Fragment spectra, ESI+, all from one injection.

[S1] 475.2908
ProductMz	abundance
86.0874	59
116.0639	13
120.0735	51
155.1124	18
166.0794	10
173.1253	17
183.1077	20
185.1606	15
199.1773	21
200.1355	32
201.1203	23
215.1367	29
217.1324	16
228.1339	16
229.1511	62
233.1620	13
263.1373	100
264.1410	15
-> Ion formula C25H39N4O5+; adduct and structure open. A better scan would help confirm this. Some main peaks are unassigned, so the spectrum may be mixed. Retention time: 4.2 min.

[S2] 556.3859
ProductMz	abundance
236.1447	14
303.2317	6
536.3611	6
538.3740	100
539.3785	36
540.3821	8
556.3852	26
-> Ion formula probably C30H54NO8+. (p = 0.69). Retention time: 4.9 min.
Annotated peaks: 236.1447 C17H18N+ | 303.2317 C20H31O2+ | 538.3740 C30H52NO7+ | 556.3852 C30H54NO8+ (precursor)

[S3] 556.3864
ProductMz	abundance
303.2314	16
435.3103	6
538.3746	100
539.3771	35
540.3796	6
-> Ion formula probably C30H54NO8+. (p = 0.69). Retention time: 5.6 min.
Annotated peaks: 303.2314 C20H31O2+ | 435.3103 C26H43O5+ | 538.3746 C30H52NO7+

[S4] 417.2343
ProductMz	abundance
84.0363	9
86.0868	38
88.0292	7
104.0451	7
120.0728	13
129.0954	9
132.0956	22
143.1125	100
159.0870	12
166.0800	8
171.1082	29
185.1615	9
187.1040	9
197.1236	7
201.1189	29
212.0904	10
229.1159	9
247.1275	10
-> Ion formula C18H33N4O7+; adduct and structure open. A better scan would help confirm this. Retention time: 3.9 min.

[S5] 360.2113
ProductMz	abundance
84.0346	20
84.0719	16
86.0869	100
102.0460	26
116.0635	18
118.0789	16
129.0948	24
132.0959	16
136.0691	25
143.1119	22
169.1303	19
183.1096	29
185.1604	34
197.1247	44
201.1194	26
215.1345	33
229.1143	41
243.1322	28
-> Ion formula probably C16H30N3O6+. The call may need more than this one scan. Some main peaks are unassigned, so the spectrum may be mixed. Retention time: 3.6 min.

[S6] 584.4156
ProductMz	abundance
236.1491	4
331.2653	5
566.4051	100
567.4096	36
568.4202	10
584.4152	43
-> Ion C32H58NO8+, likely [M+H]+ of C32H57NO8; structure open. (p = 0.74). Retention time: 5.4 min.
Annotated peaks: 236.1491 C10H22NO5+ | 566.4051 C32H56NO7+ | 584.4152 C32H58NO8+ (precursor)

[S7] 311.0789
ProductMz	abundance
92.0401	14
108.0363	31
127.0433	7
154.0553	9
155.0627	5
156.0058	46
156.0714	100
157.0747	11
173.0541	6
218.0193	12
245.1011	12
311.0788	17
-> [M+H]+ of C12H14N4O4S; probably Sulfadimethoxine, COc1cc(NS(=O)(=O)c2ccc(N)cc2)nc(OC)n1 or a near isomer. (p = 0.73). Retention time: 4.7 min.
Ranked candidates for C12H14N4O4S [M+H]+: Sulfadimethoxine, COc1cc(NS(=O)(=O)c2ccc(N)cc2)nc(OC)n1 0.24 | Sulfadoxine, COc1ncnc(NS(=O)(=O)c2ccc(N)cc2)c1OC 0.11 | sulphamoprine, COc1cc(OC)nc(NS(=O)(=O)c2ccc(N)cc2)n1 0.03 | not listed 0.62

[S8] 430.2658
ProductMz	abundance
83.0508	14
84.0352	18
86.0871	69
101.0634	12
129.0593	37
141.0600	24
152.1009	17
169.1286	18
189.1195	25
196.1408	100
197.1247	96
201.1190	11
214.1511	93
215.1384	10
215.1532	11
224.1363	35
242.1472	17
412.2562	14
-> Ion formula C19H36N5O6+; adduct and structure open. A better scan would help confirm this. Some main peaks are unassigned, so the spectrum may be mixed. Retention time: 3.7 min.

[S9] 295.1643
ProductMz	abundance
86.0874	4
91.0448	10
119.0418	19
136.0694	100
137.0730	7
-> Ion formula C15H23N2O4+; adduct and structure open. A better scan would help confirm this. Some main peaks are unassigned, so the spectrum may be mixed. Retention time: 3.5 min.

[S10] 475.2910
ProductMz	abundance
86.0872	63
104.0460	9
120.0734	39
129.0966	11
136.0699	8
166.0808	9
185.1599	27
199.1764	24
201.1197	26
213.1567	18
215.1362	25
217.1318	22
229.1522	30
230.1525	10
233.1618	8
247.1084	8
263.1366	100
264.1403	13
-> Ion formula C25H39N4O5+; adduct and structure open. A better scan would help confirm this. Some main peaks are unassigned, so the spectrum may be mixed. Retention time: 4.2 min.

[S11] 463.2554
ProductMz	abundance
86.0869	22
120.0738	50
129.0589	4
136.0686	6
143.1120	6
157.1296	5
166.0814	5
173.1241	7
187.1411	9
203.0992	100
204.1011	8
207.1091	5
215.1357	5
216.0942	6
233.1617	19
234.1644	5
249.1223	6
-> Ion formula probably C23H35N4O6+. Retention time: 3.8 min.

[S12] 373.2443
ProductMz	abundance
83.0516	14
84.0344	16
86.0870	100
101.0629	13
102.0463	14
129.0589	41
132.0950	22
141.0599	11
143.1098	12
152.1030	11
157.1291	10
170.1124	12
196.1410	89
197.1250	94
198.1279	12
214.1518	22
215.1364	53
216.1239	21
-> Ion formula C17H33N4O5+; adduct and structure open. A better scan would help confirm this. Some main peaks are unassigned, so the spectrum may be mixed. Retention time: 3.8 min.

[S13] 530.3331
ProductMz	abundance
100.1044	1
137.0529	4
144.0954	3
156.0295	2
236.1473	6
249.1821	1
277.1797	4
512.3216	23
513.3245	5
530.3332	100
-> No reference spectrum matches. No confident formula. Losses from the precursor: H2O to 512.3216. Low-mass fragments fit 156.0295 C6H6NO4+. Retention time: 4.8 min.

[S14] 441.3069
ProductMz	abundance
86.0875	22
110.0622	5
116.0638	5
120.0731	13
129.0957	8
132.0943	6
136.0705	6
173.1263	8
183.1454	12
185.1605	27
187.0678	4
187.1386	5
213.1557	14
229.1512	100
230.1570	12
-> Ion C22H41N4O5+, likely [M+H]+ of C22H40N4O5; structure open. Some main peaks are unassigned, so the spectrum may be mixed. Retention time: 4.1 min.

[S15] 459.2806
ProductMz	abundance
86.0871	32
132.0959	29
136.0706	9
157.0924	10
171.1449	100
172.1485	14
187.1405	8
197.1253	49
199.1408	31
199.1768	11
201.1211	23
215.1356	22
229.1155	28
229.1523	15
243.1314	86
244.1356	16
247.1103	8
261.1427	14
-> Ion formula probably C21H39N4O7+. A better scan would help confirm this. Some main peaks are unassigned, so the spectrum may be mixed. Retention time: 3.8 min.

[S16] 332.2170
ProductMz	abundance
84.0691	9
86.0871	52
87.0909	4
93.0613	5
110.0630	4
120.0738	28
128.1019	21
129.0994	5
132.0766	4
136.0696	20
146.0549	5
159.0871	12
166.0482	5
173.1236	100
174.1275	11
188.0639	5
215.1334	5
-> Ion formula probably C15H30N3O5+. A better scan would help confirm this. Some main peaks are unassigned, so the spectrum may be mixed. Retention time: 3.8 min.

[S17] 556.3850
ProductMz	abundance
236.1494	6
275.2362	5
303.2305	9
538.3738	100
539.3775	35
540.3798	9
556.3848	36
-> Ion formula probably C30H54NO8+. (p = 0.69). Retention time: 5.0 min.
Annotated peaks: 236.1494 C10H22NO5+ | 275.2362 C19H31O+ | 303.2305 C20H31O2+ | 538.3738 C30H52NO7+ | 556.3848 C30H54NO8+ (precursor)

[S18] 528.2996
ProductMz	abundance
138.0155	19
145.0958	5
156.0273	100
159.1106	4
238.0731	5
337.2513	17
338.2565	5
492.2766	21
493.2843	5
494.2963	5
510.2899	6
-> Ion C27H46NO7S+, likely [M+H]+ of C27H45NO7S; structure open. Class: Steroids and steroid derivatives. A better scan would help confirm this. (p = 0.88). Retention time: 4.9 min.
Annotated peaks: 238.0731 C8H16NO5S+ | 337.2513 C24H33O+ | 492.2766 C27H42NO5S+ | 510.2899 C27H44NO6S+
Ranked candidates for C27H45NO7S [M+H]+: CC(CCC(=O)NC(CO)CS(=O)(=O)O)C1CCC2C3C(=O)CC4CC(O)CCC4(C)C3CCC12C (in silico) 0.16 | not listed 0.84

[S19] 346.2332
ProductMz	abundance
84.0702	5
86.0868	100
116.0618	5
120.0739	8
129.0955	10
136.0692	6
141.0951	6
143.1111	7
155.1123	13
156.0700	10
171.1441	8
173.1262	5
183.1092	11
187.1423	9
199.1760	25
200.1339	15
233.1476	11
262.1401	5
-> Ion formula C16H32N3O5+; adduct and structure open. A better scan would help confirm this. Some main peaks are unassigned, so the spectrum may be mixed. Retention time: 3.4 min.

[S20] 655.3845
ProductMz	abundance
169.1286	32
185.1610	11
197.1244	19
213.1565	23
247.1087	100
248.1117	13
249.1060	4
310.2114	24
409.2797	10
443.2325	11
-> Ion formula probably C31H55N6O7S+. (p = 0.73). Retention time: 4.2 min.
Annotated peaks: 197.1244 C5H17N4O4+ | 247.1087 C13H15N2O3+ | 249.1060 C13H17N2OS+ | 409.2797 C21H37N4O4+ | 443.2325 C20H35N4O5S+

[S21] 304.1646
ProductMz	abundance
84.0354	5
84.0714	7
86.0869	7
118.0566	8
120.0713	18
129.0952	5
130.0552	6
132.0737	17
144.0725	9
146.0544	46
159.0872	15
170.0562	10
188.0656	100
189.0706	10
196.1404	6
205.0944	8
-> Ion formula C16H22N3O3+; adduct and structure open. A better scan would help confirm this. Some main peaks are unassigned, so the spectrum may be mixed. Retention time: 3.7 min.

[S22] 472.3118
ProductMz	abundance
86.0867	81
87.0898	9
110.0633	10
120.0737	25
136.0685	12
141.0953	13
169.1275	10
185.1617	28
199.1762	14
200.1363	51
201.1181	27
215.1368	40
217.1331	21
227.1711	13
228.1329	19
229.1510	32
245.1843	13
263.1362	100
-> Ion formula probably C22H42N5O6+. A better scan would help confirm this. Retention time: 4.2 min.

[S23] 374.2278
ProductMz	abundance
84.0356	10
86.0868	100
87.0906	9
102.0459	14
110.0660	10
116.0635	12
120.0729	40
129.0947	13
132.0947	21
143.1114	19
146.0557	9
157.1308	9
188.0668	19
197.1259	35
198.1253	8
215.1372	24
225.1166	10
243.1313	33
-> Ion formula probably C17H32N3O6+. A better scan would help confirm this. Some main peaks are unassigned, so the spectrum may be mixed. Retention time: 3.9 min.

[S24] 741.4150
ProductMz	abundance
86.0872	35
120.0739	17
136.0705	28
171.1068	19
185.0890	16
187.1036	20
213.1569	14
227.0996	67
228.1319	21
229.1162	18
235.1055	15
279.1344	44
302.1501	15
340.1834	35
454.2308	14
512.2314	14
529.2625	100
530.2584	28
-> Ion C33H57N8O11+, likely [M+H]+ of C33H56N8O11; structure open. Class: Polypeptides. A better scan would help confirm this. (p = 0.83). Retention time: 3.9 min.
Annotated peaks: 228.1319 C8H16N6O2+• | 235.1055 C8H11N8O+ | 302.1501 C16H20N3O3+ | 340.1834 C11H26N5O7+ | 512.2314 C17H34N7O11+

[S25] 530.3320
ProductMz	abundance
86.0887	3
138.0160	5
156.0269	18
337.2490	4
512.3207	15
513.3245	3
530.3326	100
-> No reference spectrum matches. Ranked ion formulas (unconfirmed): C25H49NNaO9+ 0.15. Losses from the precursor: H2O to 512.3207. Retention time: 4.8 min.

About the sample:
Sample origin: Kyphosus sandwicensis
Acquired on: maXis
Preparation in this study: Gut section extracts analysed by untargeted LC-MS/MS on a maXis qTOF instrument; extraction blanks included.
Sample metadata: setting: farmed; material: gut (foregut or midgut); treatment: Sargassum diet
Project: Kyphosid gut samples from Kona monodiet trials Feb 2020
Tags: fish, seaweed, digestion, metabolomics
